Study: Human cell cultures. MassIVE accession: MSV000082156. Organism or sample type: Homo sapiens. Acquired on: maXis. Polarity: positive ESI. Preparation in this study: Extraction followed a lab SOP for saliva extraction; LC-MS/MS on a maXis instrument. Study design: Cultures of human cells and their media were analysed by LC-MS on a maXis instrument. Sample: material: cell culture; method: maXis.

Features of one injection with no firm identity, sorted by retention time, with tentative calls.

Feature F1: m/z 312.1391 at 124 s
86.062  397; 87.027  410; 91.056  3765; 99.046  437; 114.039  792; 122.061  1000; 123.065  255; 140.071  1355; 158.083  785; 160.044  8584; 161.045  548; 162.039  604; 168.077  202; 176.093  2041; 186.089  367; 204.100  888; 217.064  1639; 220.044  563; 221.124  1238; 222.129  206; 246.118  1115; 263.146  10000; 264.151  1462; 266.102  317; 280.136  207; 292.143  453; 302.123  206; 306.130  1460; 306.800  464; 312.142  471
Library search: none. Formula candidates: C14H22N3O3S+, score 0.14.

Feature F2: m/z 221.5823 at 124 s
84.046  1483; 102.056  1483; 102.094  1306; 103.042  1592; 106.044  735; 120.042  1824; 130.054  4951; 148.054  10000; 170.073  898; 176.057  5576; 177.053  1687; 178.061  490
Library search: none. No confident formula.

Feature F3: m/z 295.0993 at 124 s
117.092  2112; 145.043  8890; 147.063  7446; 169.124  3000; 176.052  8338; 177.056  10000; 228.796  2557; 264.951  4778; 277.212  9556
Tentative composition C14H11N6O2+. A better scan would help confirm this.
